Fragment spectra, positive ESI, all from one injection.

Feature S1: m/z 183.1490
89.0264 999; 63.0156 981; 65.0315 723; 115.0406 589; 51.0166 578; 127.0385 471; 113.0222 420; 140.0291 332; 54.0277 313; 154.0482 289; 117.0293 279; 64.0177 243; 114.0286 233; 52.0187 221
Tentative composition C10H19N2O+. This scan alone may not settle the call. Some main peaks are unassigned, so the spectrum may be mixed. tR 1.2 min.

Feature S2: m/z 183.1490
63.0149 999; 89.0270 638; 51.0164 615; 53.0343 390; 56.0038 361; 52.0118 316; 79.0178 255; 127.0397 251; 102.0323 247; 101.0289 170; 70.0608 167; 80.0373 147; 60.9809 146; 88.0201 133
Tentative composition C10H19N2O+. This scan alone may not settle the call. Some main peaks are unassigned, so the spectrum may be mixed. tR 1.2 min.

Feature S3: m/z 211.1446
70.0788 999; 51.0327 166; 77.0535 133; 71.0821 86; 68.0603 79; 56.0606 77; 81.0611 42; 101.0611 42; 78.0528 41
Tentative composition C11H19N2O2+. This scan alone may not settle the call. tR 1.2 min.

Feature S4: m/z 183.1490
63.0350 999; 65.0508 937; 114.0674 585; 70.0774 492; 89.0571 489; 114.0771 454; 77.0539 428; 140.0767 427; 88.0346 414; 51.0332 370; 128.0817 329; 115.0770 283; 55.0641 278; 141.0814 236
Tentative composition C10H19N2O+. This scan alone may not settle the call. Some main peaks are unassigned, so the spectrum may be mixed. tR 1.2 min.

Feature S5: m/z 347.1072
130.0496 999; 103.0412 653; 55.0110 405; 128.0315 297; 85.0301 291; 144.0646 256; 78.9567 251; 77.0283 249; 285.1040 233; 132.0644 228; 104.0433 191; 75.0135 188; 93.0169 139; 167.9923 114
Low-mass fragments fit 132.0644 C5H10NO3+, 130.0496 C5H8NO3+. tR 1.2 min.

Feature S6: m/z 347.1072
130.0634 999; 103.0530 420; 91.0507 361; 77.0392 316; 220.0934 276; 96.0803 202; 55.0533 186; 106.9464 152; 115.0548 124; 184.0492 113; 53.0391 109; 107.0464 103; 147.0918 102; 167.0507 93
Low-mass fragments fit 77.0392 C6H5+, 55.0533 C4H7+, 53.0391 C4H5+. tR 1.2 min.

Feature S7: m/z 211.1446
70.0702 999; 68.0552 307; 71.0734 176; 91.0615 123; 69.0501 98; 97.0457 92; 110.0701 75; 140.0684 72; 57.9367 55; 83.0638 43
The ion is C11H19N2O2+. This scan alone may not settle the call. Some main peaks are unassigned, so the spectrum may be mixed. tR 1.2 min.

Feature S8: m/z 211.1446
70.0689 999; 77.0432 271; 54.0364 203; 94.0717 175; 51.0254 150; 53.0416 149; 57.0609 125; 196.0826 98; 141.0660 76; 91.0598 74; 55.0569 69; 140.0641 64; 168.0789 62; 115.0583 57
The ion is C11H19N2O2+. This scan alone may not settle the call. Some main peaks are unassigned, so the spectrum may be mixed. tR 1.2 min.

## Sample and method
Organism or sample type: Antarctic bacteria
Instrument: Agilent QTOF
Title: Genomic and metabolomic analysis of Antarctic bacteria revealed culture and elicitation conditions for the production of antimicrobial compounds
Keywords: Metabolome, Antarctic, Bacteria
MassIVE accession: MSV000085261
